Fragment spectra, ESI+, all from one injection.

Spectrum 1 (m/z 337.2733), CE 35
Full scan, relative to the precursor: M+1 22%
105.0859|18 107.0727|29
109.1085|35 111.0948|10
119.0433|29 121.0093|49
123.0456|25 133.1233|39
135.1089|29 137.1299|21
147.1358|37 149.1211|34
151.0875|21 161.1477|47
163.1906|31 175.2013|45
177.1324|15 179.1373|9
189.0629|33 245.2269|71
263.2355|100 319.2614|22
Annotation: Best ion formula, uncertain: C21H37O3+. Some main peaks are unassigned, so the spectrum may be mixed. RT 5101 s.

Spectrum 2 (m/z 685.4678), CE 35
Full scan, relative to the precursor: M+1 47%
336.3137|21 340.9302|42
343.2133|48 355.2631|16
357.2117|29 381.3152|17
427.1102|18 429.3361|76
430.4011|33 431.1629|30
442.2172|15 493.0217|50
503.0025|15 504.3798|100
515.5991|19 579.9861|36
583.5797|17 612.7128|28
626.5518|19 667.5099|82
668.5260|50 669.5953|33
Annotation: Best ion formula, uncertain: C41H65O8+. Some main peaks are unassigned, so the spectrum may be mixed. RT 5101 s.

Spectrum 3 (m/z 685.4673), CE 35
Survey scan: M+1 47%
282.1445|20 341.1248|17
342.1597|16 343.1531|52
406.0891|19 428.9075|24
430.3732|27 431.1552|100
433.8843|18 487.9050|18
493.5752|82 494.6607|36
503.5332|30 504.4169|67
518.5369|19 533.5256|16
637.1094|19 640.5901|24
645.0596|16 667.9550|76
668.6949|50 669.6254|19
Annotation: Best ion formula, uncertain: C41H65O8+. Some main peaks are unassigned, so the spectrum may be mixed. RT 5103 s.

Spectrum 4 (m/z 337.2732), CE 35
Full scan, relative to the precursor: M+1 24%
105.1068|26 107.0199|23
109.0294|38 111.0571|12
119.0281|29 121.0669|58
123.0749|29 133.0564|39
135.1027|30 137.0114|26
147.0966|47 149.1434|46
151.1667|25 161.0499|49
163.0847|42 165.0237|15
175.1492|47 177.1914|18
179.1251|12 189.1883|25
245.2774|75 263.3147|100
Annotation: Composition C21H37O3+; not identified further. A better scan would help confirm this. Some main peaks are unassigned, so the spectrum may be mixed. RT 5129 s.

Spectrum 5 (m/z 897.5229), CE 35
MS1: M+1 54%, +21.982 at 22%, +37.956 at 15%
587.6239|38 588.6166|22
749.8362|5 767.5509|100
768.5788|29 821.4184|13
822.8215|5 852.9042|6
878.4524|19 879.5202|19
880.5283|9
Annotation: Best ion formula, uncertain: C44H83O14P2+. This ion alone may not settle the call. RT 5085 s.

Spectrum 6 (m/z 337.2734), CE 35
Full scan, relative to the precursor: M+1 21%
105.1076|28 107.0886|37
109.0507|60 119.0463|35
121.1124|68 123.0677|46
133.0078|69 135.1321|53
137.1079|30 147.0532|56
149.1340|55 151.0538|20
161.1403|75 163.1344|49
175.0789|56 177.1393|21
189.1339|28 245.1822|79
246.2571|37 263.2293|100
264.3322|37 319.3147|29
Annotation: Best ion formula, uncertain: C21H37O3+. A better scan would help confirm this. Some main peaks are unassigned, so the spectrum may be mixed. RT 5085 s.

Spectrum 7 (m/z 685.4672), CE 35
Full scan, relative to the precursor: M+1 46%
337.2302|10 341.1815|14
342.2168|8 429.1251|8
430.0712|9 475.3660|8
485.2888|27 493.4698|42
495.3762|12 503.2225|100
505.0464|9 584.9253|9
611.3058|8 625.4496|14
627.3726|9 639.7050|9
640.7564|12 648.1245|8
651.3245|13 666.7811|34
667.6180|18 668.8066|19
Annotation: Best ion formula, uncertain: C41H65O8+. A better scan would help confirm this. Some main peaks are unassigned, so the spectrum may be mixed. RT 5125 s.

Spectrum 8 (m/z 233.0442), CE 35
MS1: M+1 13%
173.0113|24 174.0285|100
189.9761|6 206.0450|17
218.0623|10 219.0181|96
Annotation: Reads as inorganic or metal-containing ion. A better scan would help confirm this. RT 5146 s.

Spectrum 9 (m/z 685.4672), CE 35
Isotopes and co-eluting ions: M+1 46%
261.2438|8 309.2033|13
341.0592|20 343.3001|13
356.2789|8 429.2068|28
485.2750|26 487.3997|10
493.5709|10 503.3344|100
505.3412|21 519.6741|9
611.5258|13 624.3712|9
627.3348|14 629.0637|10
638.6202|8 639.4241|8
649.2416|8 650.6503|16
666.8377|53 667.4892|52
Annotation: Best ion formula, uncertain: C41H65O8+. A better scan would help confirm this. Some main peaks are unassigned, so the spectrum may be mixed. RT 5128 s.

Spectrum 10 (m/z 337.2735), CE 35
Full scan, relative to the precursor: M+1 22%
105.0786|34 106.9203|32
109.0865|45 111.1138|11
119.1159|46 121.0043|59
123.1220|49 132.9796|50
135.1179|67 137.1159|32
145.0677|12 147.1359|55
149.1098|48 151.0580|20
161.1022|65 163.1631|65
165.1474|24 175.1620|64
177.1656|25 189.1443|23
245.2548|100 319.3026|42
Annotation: Best ion formula, uncertain: C21H37O3+. A better scan would help confirm this. Some main peaks are unassigned, so the spectrum may be mixed. RT 5097 s.

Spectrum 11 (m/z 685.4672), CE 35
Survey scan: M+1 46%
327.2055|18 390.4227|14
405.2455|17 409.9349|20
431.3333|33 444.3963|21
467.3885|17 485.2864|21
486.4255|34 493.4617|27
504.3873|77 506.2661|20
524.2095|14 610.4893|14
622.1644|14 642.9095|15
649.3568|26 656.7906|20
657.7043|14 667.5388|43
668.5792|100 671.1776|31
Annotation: Best ion formula, uncertain: C41H65O8+. A better scan would help confirm this. Some main peaks are unassigned, so the spectrum may be mixed. RT 5126 s.

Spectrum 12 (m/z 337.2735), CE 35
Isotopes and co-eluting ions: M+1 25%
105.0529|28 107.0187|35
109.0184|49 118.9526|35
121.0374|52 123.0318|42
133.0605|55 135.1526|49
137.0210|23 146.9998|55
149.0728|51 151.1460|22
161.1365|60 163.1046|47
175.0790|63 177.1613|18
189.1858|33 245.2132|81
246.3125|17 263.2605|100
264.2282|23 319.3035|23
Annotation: Best ion formula, uncertain: C21H37O3+. A better scan would help confirm this. Some main peaks are unassigned, so the spectrum may be mixed. RT 5089 s.

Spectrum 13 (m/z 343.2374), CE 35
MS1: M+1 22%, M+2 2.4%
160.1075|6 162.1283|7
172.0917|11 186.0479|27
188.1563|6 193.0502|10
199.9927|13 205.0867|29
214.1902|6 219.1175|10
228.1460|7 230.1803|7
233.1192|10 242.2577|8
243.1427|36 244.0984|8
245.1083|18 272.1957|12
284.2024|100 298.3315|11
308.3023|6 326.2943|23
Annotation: Low-mass fragments fit 162.1283 C11H16N+. RT 5128 s.

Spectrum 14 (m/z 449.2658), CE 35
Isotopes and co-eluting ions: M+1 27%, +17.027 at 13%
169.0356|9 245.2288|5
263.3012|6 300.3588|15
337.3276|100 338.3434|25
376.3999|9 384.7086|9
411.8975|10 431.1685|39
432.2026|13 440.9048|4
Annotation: Best ion formula, uncertain: C22H42O7P+. A better scan would help confirm this. Some main peaks are unassigned, so the spectrum may be mixed. RT 5088 s.

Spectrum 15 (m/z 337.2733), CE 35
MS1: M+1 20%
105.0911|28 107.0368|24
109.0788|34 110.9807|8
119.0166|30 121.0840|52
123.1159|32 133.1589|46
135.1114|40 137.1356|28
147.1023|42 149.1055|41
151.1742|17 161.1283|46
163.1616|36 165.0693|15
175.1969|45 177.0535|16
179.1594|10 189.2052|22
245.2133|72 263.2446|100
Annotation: Best ion formula, uncertain: C21H37O3+. Some main peaks are unassigned, so the spectrum may be mixed. RT 5121 s.

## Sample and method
Listed for the study as a whole: Petroselinum crispum, blank sample
MS platform: LTQ-FT (Thermo Fisher Scientific)
This injection: tissue: root; cultivar: Paramount; organism: Petroselinum crispum; treatment: cultivation shelf grown, 34S labeled
Data set: LC-MS analysis of parsley
